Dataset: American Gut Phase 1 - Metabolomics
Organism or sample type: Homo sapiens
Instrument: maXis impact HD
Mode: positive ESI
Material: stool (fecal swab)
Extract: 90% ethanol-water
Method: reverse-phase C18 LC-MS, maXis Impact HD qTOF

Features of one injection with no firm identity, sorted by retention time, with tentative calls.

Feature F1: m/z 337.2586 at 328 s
87.044 = 103 C4H7O2+
101.096 = 116 C6H13O+
103.075 = 999 C5H11O2+
104.079 = 58
119.070 = 121 C5H11O3+
175.133 = 175 C9H19O3+
-> Ion C17H37O6+, likely [M+H]+ of C17H36O6; structure open. Estimated probability 0.83.
Possible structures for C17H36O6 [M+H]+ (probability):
  CCCCOCCOCCOCOCCOCCOCCCC 0.47
  CC(C)COCCOCCOCOCCOCCOCC(C)C 0.12
  not listed 0.41

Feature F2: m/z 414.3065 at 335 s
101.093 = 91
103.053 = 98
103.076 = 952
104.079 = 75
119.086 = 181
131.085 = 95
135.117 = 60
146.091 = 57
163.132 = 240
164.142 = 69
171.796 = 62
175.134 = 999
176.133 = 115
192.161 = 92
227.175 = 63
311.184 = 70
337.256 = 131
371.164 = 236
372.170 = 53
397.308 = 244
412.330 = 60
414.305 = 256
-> Fragments with one fitting formula: 163.132 C8H19O3+, 146.091 C5H12N3O2+, 135.117 C10H15+, 131.085 C10H11+, 119.086 C9H11+, 103.076 C5H11O2+.

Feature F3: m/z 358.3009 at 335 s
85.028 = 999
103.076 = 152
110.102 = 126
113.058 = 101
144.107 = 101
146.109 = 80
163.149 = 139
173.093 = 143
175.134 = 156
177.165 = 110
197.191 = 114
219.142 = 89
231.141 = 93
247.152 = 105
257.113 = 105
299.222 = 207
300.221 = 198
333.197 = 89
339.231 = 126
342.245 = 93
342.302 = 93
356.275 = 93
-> Fragments with one fitting formula: 103.076 C5H11O2+, 85.028 C4H5O2+.

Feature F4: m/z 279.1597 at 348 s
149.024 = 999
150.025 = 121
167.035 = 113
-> No confident match or formula.

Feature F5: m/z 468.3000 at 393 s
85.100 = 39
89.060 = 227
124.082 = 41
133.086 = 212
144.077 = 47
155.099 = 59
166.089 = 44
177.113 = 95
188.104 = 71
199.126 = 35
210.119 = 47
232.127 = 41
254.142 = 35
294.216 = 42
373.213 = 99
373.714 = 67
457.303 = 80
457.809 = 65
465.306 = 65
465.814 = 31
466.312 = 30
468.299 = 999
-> Fragments with one fitting formula: 89.060 C4H9O2+.

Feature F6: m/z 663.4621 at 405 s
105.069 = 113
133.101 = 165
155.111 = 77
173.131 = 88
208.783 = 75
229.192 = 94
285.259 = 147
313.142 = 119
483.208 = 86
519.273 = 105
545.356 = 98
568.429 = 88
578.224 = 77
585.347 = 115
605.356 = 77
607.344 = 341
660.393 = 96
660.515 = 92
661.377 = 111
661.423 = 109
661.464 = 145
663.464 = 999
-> Fragments with one fitting formula: 105.069 C8H9+.

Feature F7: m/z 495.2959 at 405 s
85.102 = 35 C6H13+
89.060 = 104 C4H9O2+
133.089 = 57
141.056 = 38
159.030 = 33
188.098 = 49
211.084 = 39
223.184 = 36
232.180 = 44
243.133 = 37
251.235 = 48
257.227 = 35 C19H29+
319.262 = 61
368.785 = 45
375.253 = 290 C23H35O4+
376.250 = 77
395.217 = 48
435.273 = 296
436.272 = 91
464.160 = 35
493.332 = 62
495.293 = 999 C25H44NaO8+ precursor
-> Ion C25H44NaO8+, likely [M+Na]+ of C25H44O8; structure open. A better scan would help confirm this. Estimated probability 0.76.

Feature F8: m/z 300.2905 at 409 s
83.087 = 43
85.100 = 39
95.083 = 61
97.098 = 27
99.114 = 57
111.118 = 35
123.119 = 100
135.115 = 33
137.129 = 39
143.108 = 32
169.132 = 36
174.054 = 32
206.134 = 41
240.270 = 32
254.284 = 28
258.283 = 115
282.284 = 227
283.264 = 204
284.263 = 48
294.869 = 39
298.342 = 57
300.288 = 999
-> Composition C18H38NO2+; not identified further.

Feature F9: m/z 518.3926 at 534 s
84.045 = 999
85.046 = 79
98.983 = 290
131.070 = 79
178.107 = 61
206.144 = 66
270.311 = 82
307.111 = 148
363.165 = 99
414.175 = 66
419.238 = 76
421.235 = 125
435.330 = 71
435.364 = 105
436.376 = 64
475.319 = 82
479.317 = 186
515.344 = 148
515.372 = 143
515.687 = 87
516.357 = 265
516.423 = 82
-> Fragments with one fitting formula: 131.070 C6H11O3+, 84.045 C4H6NO+.

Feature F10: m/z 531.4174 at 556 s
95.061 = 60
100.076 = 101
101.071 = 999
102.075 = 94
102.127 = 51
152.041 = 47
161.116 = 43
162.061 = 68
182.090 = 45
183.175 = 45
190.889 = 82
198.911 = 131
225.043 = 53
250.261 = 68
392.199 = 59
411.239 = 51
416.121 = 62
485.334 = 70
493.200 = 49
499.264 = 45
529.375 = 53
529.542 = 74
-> Fragments with one fitting formula: 102.127 C6H16N+, 101.071 C4H9N2O+, 100.076 C5H10NO+, 95.061 C5H7N2+.

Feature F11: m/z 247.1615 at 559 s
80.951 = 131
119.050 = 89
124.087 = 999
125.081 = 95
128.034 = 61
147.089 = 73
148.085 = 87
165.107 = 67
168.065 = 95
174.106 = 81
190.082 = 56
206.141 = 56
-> Possibly a dimer of the ion at 124.087.

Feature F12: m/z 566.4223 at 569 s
105.979 = 38
137.094 = 36
163.002 = 40
165.091 = 999 C10H13O2+
166.094 = 152
167.099 = 38
170.033 = 32
201.127 = 34
281.291 = 51
282.280 = 533
283.277 = 89
299.300 = 100
301.311 = 44 C19H41O2+
310.311 = 580 C20H40NO+
311.309 = 56
327.342 = 42
328.332 = 53
429.379 = 95
431.365 = 32
563.340 = 61
563.373 = 56
563.508 = 35
-> Tentative composition C36H56NO4+. Estimated probability 0.63.

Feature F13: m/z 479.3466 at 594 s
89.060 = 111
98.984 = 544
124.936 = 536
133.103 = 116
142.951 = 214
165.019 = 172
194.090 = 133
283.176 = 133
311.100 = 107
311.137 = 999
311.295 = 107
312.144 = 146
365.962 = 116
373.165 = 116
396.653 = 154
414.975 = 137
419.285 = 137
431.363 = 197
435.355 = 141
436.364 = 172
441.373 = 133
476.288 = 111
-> Mass differences fit CO2 to 435.355. Fragments with one fitting formula: 89.060 C4H9O2+.

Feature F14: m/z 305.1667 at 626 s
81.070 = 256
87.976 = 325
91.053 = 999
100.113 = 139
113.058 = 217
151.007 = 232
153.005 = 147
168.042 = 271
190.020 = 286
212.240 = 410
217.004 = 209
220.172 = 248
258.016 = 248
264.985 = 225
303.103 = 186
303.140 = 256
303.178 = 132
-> Fragments with one fitting formula: 100.113 C6H14N+, 91.053 C7H7+, 81.070 C6H9+.
